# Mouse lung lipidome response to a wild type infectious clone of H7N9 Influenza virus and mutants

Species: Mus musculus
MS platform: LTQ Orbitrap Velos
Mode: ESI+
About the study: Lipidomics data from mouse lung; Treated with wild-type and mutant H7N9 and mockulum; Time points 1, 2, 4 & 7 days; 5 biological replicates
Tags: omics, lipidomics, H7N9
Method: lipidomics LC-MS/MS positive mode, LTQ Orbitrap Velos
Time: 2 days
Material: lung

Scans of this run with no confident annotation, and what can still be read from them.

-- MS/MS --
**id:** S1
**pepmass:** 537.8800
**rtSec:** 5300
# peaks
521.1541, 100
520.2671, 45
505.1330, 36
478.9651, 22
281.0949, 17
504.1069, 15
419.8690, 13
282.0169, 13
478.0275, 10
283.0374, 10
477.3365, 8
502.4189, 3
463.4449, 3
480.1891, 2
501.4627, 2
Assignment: Likely inorganic or metal-containing ion. A better scan would help confirm this.

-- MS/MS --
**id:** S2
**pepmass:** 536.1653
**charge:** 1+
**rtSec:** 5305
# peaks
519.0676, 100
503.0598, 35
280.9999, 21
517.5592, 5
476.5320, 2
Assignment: Likely siloxane background ion. A better scan would help confirm this.

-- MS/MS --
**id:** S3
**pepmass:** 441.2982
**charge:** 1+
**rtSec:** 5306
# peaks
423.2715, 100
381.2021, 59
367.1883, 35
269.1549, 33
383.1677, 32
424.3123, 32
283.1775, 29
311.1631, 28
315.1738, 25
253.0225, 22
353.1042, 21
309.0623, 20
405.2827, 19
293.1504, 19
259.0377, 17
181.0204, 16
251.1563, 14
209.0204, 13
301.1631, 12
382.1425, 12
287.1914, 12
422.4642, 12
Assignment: Best ion formula, uncertain: C26H42NaO4+. A better scan would help confirm this.

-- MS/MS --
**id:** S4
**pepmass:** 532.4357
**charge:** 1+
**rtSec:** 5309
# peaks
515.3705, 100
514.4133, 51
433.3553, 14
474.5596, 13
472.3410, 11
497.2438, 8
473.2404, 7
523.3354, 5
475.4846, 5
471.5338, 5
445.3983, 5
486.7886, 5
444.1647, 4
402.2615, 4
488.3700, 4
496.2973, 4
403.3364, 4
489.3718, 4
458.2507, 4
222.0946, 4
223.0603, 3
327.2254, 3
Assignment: Best ion formula, uncertain: C33H58NO4+. A better scan would help confirm this. Much of the strong signal is not assigned to this ion.

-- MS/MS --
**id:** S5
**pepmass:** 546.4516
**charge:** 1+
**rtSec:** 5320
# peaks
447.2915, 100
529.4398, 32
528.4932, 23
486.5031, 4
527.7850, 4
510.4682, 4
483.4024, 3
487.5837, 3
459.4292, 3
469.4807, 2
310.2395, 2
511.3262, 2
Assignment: Best ion formula, uncertain: C34H60NO4+. A better scan would help confirm this. Much of the strong signal is not assigned to this ion.

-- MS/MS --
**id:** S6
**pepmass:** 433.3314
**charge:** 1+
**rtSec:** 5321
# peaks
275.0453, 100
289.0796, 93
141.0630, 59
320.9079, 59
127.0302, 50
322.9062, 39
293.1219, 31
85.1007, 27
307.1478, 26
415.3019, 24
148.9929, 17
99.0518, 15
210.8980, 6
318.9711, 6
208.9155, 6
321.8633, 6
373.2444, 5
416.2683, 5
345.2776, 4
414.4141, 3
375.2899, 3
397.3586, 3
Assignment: Best ion formula, uncertain: C27H45O4+. A better scan would help confirm this. Much of the strong signal is not assigned to this ion.

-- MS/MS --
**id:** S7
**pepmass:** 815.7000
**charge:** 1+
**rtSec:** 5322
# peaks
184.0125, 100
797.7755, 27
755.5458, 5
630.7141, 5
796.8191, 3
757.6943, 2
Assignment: Best ion formula, uncertain: C47H96N2O6P+.

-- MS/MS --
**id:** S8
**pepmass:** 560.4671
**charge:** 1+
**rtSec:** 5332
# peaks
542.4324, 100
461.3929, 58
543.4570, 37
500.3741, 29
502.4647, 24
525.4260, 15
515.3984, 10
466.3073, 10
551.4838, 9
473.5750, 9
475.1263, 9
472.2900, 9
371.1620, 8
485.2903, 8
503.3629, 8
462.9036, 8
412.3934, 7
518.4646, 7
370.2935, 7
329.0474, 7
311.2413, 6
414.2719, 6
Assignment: Best ion formula, uncertain: C35H62NO4+. A better scan would help confirm this.

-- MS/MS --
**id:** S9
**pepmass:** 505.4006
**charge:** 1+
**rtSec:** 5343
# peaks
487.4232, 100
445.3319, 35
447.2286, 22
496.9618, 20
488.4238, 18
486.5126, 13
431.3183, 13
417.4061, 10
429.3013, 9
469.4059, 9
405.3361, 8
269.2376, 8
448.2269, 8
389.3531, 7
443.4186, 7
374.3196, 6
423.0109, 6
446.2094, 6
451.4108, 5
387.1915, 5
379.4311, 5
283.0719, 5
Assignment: Best ion formula, uncertain: C30H53N2O4+. A better scan would help confirm this. Much of the strong signal is not assigned to this ion.

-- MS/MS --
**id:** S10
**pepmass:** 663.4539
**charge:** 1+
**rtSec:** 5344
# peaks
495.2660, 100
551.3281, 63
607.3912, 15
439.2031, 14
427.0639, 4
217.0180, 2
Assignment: Likely Tris(2,4-di-tert-butylphenyl)phosphate, CC(C)(C)c1ccc(OP(=O)(Oc2ccc(C(C)(C)C)cc2C(C)(C)C)Oc2ccc(C(C)(C)C)cc2C(C)(C)C)c(C(C)(C)C)c1 (C42H63O4P, [M+H]+). Likely class: Organic phosphoric acids and derivatives.
Annotated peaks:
- 607.3912 = C38H56O4P+ loss of C4H8
- 551.3281 = C34H48O4P+ loss of C8H16
- 495.2660 = C30H40O4P+ loss of C12H24
- 439.2031 = C26H32O4P+
Structure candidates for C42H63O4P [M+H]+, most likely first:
- Tris(2,4-di-tert-butylphenyl)phosphate, CC(C)(C)c1ccc(OP(=O)(Oc2ccc(C(C)(C)C)cc2C(C)(C)C)Oc2ccc(C(C)(C)C)cc2C(C)(C)C)c(C(C)(C)C)c1: 0.80
- tris(3,5-ditert-butylphenyl) phosphate, CC(C)(C)c1cc(OP(=O)(Oc2cc(C(C)(C)C)cc(C(C)(C)C)c2)Oc2cc(C(C)(C)C)cc(C(C)(C)C)c2)cc(C(C)(C)C)c1: 0.04
- other: 0.16

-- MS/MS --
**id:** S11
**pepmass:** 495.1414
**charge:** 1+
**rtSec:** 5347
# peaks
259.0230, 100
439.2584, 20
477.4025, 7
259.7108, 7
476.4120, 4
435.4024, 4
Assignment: Candidate ion formulas, none certain: C30H23O7+ (score 0.09, explains 34%). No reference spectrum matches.

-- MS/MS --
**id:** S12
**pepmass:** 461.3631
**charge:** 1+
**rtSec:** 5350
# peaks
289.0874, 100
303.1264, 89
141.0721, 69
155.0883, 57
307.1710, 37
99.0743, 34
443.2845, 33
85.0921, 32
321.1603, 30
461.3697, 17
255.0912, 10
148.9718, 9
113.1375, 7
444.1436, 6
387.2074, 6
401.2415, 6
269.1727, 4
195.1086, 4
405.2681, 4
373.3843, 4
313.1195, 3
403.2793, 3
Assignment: The ion is C29H49O4+. A better scan would help confirm this. Much of the strong signal is not assigned to this ion.

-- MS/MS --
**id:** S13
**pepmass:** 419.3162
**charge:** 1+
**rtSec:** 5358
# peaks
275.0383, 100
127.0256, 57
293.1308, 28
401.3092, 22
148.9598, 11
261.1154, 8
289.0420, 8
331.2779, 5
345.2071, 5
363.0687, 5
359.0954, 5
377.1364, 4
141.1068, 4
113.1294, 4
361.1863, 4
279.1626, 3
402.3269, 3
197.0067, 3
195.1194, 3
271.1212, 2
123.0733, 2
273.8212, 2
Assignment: Best ion formula, uncertain: C26H43O4+. A better scan would help confirm this. Much of the strong signal is not assigned to this ion.

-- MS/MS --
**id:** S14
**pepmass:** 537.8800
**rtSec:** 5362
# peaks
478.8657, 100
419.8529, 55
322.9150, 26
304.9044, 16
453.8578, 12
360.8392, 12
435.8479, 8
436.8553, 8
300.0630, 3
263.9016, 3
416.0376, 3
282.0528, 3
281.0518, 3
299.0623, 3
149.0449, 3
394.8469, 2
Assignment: Likely inorganic or metal-containing ion.

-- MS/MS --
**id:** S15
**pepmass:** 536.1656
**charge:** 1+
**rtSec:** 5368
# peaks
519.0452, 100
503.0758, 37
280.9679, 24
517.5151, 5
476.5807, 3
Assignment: Likely siloxane background ion. A better scan would help confirm this.

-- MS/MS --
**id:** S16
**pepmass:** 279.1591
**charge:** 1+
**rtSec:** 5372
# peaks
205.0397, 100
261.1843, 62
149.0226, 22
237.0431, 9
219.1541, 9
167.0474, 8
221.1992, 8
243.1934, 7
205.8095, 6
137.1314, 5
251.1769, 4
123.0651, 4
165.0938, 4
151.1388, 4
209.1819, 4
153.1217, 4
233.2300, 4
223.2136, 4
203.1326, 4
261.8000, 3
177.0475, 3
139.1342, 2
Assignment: The ion is C16H23O4+. A better scan would help confirm this. Much of the strong signal is not assigned to this ion.

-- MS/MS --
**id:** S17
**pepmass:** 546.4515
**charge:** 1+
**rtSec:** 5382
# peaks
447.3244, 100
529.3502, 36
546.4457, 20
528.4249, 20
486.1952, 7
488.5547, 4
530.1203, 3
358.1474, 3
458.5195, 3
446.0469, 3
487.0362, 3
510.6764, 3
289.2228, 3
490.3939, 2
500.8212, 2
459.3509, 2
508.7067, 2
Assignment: Best ion formula, uncertain: C34H60NO4+. A better scan would help confirm this. Much of the strong signal is not assigned to this ion.

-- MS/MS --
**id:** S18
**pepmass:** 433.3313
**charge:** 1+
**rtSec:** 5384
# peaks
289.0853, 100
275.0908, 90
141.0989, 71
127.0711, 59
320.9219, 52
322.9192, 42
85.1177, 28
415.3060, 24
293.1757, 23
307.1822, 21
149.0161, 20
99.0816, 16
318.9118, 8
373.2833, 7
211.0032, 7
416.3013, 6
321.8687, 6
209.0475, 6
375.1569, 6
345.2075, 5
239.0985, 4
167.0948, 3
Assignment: Best ion formula, uncertain: C27H45O4+. A better scan would help confirm this. Much of the strong signal is not assigned to this ion.

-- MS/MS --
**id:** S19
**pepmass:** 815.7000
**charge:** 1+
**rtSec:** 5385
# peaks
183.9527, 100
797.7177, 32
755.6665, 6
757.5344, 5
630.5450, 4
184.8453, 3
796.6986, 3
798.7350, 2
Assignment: Best ion formula, uncertain: C47H96N2O6P+. A better scan would help confirm this. Much of the strong signal is not assigned to this ion.

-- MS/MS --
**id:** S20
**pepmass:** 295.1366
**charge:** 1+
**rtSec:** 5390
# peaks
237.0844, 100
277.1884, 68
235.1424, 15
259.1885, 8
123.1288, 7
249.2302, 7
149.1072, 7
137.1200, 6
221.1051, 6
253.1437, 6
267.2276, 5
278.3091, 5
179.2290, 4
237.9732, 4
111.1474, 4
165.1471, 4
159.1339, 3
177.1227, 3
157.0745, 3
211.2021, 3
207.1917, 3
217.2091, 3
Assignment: Likely siloxane background ion. A better scan would help confirm this.

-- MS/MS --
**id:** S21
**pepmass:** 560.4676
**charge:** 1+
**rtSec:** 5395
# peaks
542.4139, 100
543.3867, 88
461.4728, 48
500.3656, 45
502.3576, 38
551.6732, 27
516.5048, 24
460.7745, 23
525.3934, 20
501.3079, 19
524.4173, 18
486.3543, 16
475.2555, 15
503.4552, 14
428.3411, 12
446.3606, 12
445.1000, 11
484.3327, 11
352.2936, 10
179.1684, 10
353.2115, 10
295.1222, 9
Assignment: Best ion formula, uncertain: C35H62NO4+. A better scan would help confirm this. Much of the strong signal is not assigned to this ion.
